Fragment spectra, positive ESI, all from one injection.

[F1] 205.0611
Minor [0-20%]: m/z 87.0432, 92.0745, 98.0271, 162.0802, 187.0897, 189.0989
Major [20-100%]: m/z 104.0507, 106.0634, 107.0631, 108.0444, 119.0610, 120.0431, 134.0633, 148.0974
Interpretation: Ion formula probably C10H9N2O3+. Retention time: 134 s.

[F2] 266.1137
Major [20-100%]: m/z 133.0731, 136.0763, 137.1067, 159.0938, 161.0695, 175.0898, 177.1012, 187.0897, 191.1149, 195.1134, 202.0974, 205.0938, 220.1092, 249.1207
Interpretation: Ion formula probably C12H16N3O4+. Retention time: 111 s.

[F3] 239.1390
Major [20-100%]: m/z 95.0621, 133.0762 [C8H9N2+], 135.0914, 136.0785, 145.0757 [C9H9N2+ (C3H10O3 lost)], 146.0838 [C9H10N2+•], 150.0980, 151.0499 [C7H7N2O2+ (C5H12O lost)], 151.0880, 161.1048, 175.0880, 179.0818 [C9H11N2O2+ (C3H8O lost)], 221.1292 [C12H17N2O2+ (H2O lost)], 239.1373 [C12H19N2O3+ (precursor)]
Interpretation: C12H19N2O3+; most likely C12H18N2O3 as [M+H]+. No structure assigned. Retention time: 120 s.
Possible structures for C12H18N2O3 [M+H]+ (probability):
- N-[3-[bis(2-hydroxyethyl)amino]phenyl]acetamide, CC(=O)Nc1cccc(N(CCO)CCO)c1: 0.20
- CC(C)Cc1cnc(CC(C)C(=O)O)c(=O)[nH]1 (in silico): 0.03
- none of these: 0.77

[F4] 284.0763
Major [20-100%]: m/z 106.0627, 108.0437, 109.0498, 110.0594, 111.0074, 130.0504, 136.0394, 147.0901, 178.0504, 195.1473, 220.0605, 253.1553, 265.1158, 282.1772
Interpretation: Ion formula probably C12H14NO7+. Retention time: 132 s.

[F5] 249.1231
Minor [0-20%]: m/z 87.0475, 94.0646 [C6H8N+], 108.0432 [C6H6NO+], 133.0755 [C8H9N2+], 135.0908, 146.0602 [C9H8NO+], 147.0909, 162.0806, 164.0891, 189.1039
Major [20-100%]: m/z 145.0757 [C9H9N2+], 146.0830 [C9H10N2+•], 163.0868 [C9H11N2O+ (C4H6O2 lost)], 249.1221 [C13H17N2O3+ (precursor)]
Interpretation: C13H17N2O3+; most likely C13H16N2O3 as [M+H]+. No structure assigned. Retention time: 136 s.

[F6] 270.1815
Major [20-100%]: m/z 95.0619, 121.0747 [C7H9N2+], 123.0916 [C7H11N2+], 133.0755 [C8H9N2+], 135.0908, 149.1060 [C9H13N2+], 151.0859 [C8H11N2O+], 161.0698, 161.1088, 175.0857 [C10H11N2O+ (C3H13NO2 lost)], 178.0977 [C11H14O2+•], 196.1068 [C9H14N3O2+ (C4H10O lost)], 252.1690 [C13H22N3O2+ (H2O lost)], 270.1810 [C13H24N3O3+ (precursor)]
Interpretation: Ion formula probably C13H24N3O3+. Retention time: 112 s.

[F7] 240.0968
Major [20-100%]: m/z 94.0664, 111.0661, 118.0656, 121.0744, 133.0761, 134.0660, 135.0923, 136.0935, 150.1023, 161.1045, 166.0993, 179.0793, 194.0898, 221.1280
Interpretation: No confident formula. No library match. Retention time: 119 s.

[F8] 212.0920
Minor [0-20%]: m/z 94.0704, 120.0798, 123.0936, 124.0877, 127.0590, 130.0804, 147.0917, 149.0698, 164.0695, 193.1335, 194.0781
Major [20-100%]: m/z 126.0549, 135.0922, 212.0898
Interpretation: Ion formula probably C10H14NO4+. Retention time: 104 s.

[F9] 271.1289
Minor [0-20%]: m/z 146.0819, 156.0698, 157.0767 [C10H9N2+]
Major [20-100%]: m/z 131.0598 [C8H7N2+], 132.0672 [C8H8N2+•], 133.0759 [C8H9N2+], 145.0758 [C9H9N2+], 147.0890, 159.0893, 169.0769 [C11H9N2+], 187.0859 [C11H11N2O+ (CH8O4 lost)], 189.1010 [C11H13N2O+ (CH6O4 lost)], 205.0962 [C11H13N2O2+ (CH6O3 lost)], 223.1077 [C11H15N2O3+ (CH4O2 lost)]
Interpretation: Tentatively OCC(O)C=Cc1cnc(CC(O)C(O)CO)cn1 or a related isomer (C12H18N2O5, [M+H]+). Retention time: 136 s.
Possible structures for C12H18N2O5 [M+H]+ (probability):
- OCC(O)C=Cc1cnc(CC(O)C(O)CO)cn1: 0.13
- none of these: 0.87

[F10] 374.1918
Major [20-100%]: m/z 203.1194, 207.1131 [C11H15N2O2+], 215.1185 [C13H15N2O+], 231.1131 [C13H15N2O2+], 243.1133 [C14H15N2O2+], 249.1204, 275.1389 [C15H19N2O3+ (CH9NO4 lost)], 303.1338 [C16H19N2O4+ (H9NO3 lost)], 321.1422 [C16H21N2O5+ (2 H2O + NH3 lost)], 339.1556 [C16H23N2O6+ (H2O + NH3 lost)], 354.1545, 357.1672 [C16H25N2O7+ (NH3 lost)], 372.1665, 374.1904 [C16H28N3O7+ (precursor)]
Interpretation: Ion formula probably C16H28N3O7+. Retention time: 104 s.

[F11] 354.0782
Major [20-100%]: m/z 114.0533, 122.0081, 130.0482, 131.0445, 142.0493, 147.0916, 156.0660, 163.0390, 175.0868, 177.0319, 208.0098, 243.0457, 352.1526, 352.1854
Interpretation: Fragments with one fitting formula: 156.0660 C7H10NO3+, 142.0493 C6H8NO3+. No confident formula. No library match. Retention time: 116 s.

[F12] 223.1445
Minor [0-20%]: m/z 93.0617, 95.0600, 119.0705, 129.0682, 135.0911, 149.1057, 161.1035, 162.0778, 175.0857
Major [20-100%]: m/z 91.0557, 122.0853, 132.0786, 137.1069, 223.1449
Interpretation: Ion formula probably C12H19N2O2+. Retention time: 115 s.

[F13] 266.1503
Minor [0-20%]: m/z 136.1014, 175.0863 [C10H11N2O+ (C3H9NO2 lost)], 179.1168 [C10H15N2O+ (C3H5NO2 lost)], 181.0945, 189.1071
Major [20-100%]: m/z 109.0756 [C6H9N2+], 123.0906 [C7H11N2+], 135.0906, 137.1078 [C8H13N2+], 149.1035, 163.0869 [C9H11N2O+], 179.1526, 193.0614 [C9H9N2O3+ (C4H11N lost)], 199.1034
Interpretation: Ion formula probably C13H20N3O3+. Retention time: 124 s.

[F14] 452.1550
Minor [0-20%]: m/z 111.0420, 123.0456, 124.0773, 140.0408, 151.0410, 196.1085 [C11H16O3+•], 204.1039, 242.1150 [C12H18O5+•], 256.1299 [C13H20O5+•], 273.0767 [C15H13O5+], 278.1166 [C18H16NO2+], 304.1220
Major [20-100%]: m/z 139.0390 [C7H7O3+], 245.0836 [C17H11NO+•]
Interpretation: Ion formula probably C21H26NO10+. Retention time: 113 s.

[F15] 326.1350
Minor [0-20%]: m/z 123.0889, 137.0719 [C7H9N2O+], 173.1107, 262.1155
Major [20-100%]: m/z 132.0777, 133.0763 [C8H9N2+], 147.0911, 149.0715 [C8H9N2O+], 150.0950, 161.0683, 163.0860 [C9H11N2O+], 248.0992, 278.1140 [C13H16N3O4+ (CH4O2 lost)], 307.1416
Interpretation: Ion formula probably C14H20N3O6+. This scan alone may not settle the call. Retention time: 122 s.

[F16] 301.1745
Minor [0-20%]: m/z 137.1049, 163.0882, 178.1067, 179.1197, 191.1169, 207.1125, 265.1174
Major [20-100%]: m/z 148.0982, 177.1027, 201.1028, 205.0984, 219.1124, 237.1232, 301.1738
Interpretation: Ranked ion formulas (unconfirmed): C14H25N2O5+, score 0.08. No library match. Retention time: 108 s.

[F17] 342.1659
Minor [0-20%]: m/z 130.0857 [C6H12NO2+], 150.0544 [C8H8NO2+], 160.0399 [C9H6NO2+], 192.0658 [C10H10NO3+], 200.1075 [C13H14NO+], 237.1239 [C12H17N2O3+], 289.1176 [C15H17N2O4+ (2 H2O + NH3 lost)], 307.1294 [C15H19N2O5+ (H2O + NH3 lost)]
Major [20-100%]: m/z 176.1068 [C11H14NO+], 202.0859 [C12H12NO2+], 219.1128 [C12H15N2O2+], 244.0963 [C14H14NO3+ (CH10N2O3 lost)], 261.1225 [C14H17N2O3+ (CH7NO3 lost)], 265.1176 [C13H17N2O4+ (C2H7NO2 lost)]
Interpretation: Ion formula probably C15H24N3O6+. Retention time: 98 s.

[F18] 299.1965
Major [20-100%]: m/z 121.0765 [C7H9N2+], 135.0913, 149.0698 [C8H9N2O+], 149.1079 [C9H13N2+], 151.0881, 152.0942 [C8H12N2O+•], 153.1010 [C8H13N2O+], 165.1012 [C9H13N2O+], 175.0865, 207.1145, 209.0929, 243.1332 [C11H19N2O4+ (C4H8 lost)], 283.1653 [C14H23N2O4+ (CH4 lost)], 299.1975 [C15H27N2O4+ (precursor)]
Interpretation: Ion formula probably C15H27N2O4+. Retention time: 117 s.

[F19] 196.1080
Minor [0-20%]: m/z 108.0798 [C7H10N+ (C2H4N2O2 lost)], 109.0778, 120.0456, 122.0714 [C6H8N3+ (C3H6O2 lost)], 123.0792, 134.0873, 135.0907, 154.0613 [C6H8N3O2+ (C3H6 lost)], 162.0551
Major [20-100%]: m/z 133.0758 [C8H9N2+ (CH5NO2 lost)], 150.1025 [C8H12N3+ (CH2O2 lost)], 151.1102 [C8H13N3+•], 152.1168, 196.1078 [C9H14N3O2+ (precursor)]
Interpretation: C9H14N3O2+; most likely C9H13N3O2 as [M+H]+. No structure assigned. Retention time: 113 s.

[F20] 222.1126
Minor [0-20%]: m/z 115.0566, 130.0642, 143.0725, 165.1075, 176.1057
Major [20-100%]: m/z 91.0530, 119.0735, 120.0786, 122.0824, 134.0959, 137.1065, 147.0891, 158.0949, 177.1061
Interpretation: C12H16NO3+; most likely C12H15NO3 as [M+H]+. No structure assigned. Retention time: 114 s.

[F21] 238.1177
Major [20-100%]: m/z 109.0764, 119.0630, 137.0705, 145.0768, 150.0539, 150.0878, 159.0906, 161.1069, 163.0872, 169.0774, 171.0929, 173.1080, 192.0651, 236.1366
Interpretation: Ranked ion formulas (unconfirmed): C11H16N3O3+, score 0.73. If right, neutral C11H15N3O3, [M+H]+. Under C11H16N3O3+: assigned ions: 192.0651 C10H10NO3+, 163.0872 C9H11N2O+, 161.1069 C10H13N2+, 159.0906 C10H11N2+, 150.0878 C4H12N3O3+, 150.0539 C8H8NO2+, 145.0768 C9H9N2+, 137.0705 C7H9N2O+, 109.0764 C6H9N2+. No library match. Retention time: 108 s.

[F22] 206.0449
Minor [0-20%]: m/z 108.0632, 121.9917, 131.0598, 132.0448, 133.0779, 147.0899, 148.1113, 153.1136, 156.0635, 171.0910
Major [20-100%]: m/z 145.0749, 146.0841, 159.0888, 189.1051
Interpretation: Composition C10H8NO4+; not identified further. This scan alone may not settle the call. Much of the strong signal is not assigned to this ion. Retention time: 127 s.

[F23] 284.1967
Minor [0-20%]: m/z 94.0659 [C6H8N+], 109.0751 [C6H9N2+], 146.0582, 169.0959 [C8H13N2O2+], 177.0996, 200.1453, 230.0441
Major [20-100%]: m/z 110.0589 [C6H8NO+], 163.1244, 181.1324 [C10H17N2O+], 195.1496 [C11H19N2O+ (C3H7NO2 lost)], 199.1430 [C10H19N2O2+ (C4H7NO lost)], 209.1288 [C11H17N2O2+ (C3H9NO lost)], 284.1953 [C14H26N3O3+ (precursor)]
Interpretation: C14H26N3O3+; most likely C14H25N3O3 as [M+H]+. No structure assigned. This scan alone may not settle the call. Retention time: 101 s.

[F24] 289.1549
Minor [0-20%]: m/z 94.0670, 103.0530 [C8H7+], 106.0727, 121.0789, 150.0772, 159.0927 [C10H11N2+], 162.1144 [C10H14N2+•], 177.1069, 188.0873, 197.1142, 203.0829 [C11H11N2O2+ (C5H10O lost)], 287.1609
Major [20-100%]: m/z 105.0700 [C8H9+], 289.1522 [C16H21N2O3+ (precursor)]
Interpretation: C16H21N2O3+; most likely C16H20N2O3 as [M+H]+. No structure assigned. Retention time: 136 s.

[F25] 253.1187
Major [20-100%]: m/z 123.0540 [C6H7N2O+], 133.0767 [C8H9N2+], 146.0621, 149.1073 [C9H13N2+], 151.0833, 161.0686, 168.1015 [C9H14NO2+ (C3H3NO2 lost)], 175.0891, 179.1187 [C10H15N2O+ (C2H2O3 lost)], 189.1031 [C11H13N2O+ (CH2O2 + H2O lost)], 196.0974 [C10H14NO3+ (C2H3NO lost)], 207.1134 [C11H15N2O2+ (CH2O2 lost)], 235.1079 [C12H15N2O3+ (H2O lost)], 237.0879 [C11H13N2O4+ (CH4 lost)]
Interpretation: C12H17N2O4+; most likely C12H16N2O4 as [M+H]+. No structure assigned. Retention time: 120 s.
Possible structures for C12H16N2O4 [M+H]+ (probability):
- 3-ethyl-2,5-pyrazinedipropanoic acid, CCc1nc(CCC(=O)O)cnc1CCC(=O)O: 0.20
- OCC1OCCc2nc3c(nc21)CCOC3CO: 0.07
- none of these: 0.73

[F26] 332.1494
Minor [0-20%]: m/z 135.0902, 156.0790, 158.0962 [C11H12N+], 184.0748 [C12H10NO+], 198.0921 [C13H12NO+], 214.1064 [C10H16NO4+], 219.1154 [C17H15+]
Major [20-100%]: m/z 185.0836 [C12H11NO+•], 186.0911 [C12H12NO+], 246.1115 [C14H16NO3+ (C4H6O2 lost)], 270.1125 [C16H16NO3+ (C2H6O2 lost)], 271.1199 [C16H17NO3+•], 272.1239, 332.1489 [C18H22NO5+ (precursor)]
Interpretation: C18H22NO5+; most likely C18H21NO5 as [M+H]+. No structure assigned. Retention time: 131 s.

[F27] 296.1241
Major [20-100%]: m/z 119.0597 [C7H7N2+], 121.0750 [C7H9N2+], 131.0597 [C8H7N2+], 133.0765 [C8H9N2+], 149.0701 [C8H9N2O+], 175.0879, 186.1049, 193.0954, 204.1162, 214.0980 [C12H12N3O+ (CH6O4 lost)], 232.1072 [C12H14N3O2+ (CH2O2 + H2O lost)], 260.1036 [C13H14N3O3+ (2 H2O lost)], 278.1127 [C13H16N3O4+ (H2O lost)], 279.1321
Interpretation: C13H18N3O5+; most likely C13H17N3O5 as [M+H]+. No structure assigned. Retention time: 133 s.

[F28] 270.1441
Major [20-100%]: m/z 122.0846 [C7H10N2+•], 123.0929, 133.0762 [C8H9N2+], 135.0902, 147.0906, 161.1054, 163.0859 [C9H11N2O+], 165.1022 [C9H13N2O+], 177.0996, 189.1027 [C11H13N2O+ (CH7NO3 lost)], 190.1058, 207.1130 [C11H15N2O2+ (CH5NO2 lost)], 217.0958 [C12H13N2O2+ (2 H2O + NH3 lost)], 225.1201
Interpretation: Ion formula probably C12H20N3O4+. Retention time: 120 s.

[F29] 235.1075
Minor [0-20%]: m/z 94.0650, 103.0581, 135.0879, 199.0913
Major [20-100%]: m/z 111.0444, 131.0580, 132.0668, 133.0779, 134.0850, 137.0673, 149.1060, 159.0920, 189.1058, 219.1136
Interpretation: C12H15N2O3+; most likely C12H14N2O3 as [M+H]+. No structure assigned. Retention time: 137 s.

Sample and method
Organism: Solanum tuberosum
Instrument: maXis Impact
Method: C18 reversed-phase, positive polarity, maXis Impact
Material: potato tuber
Treatment: Chips
Flesh color: Red
Strain: Mountain Rose
Dataset: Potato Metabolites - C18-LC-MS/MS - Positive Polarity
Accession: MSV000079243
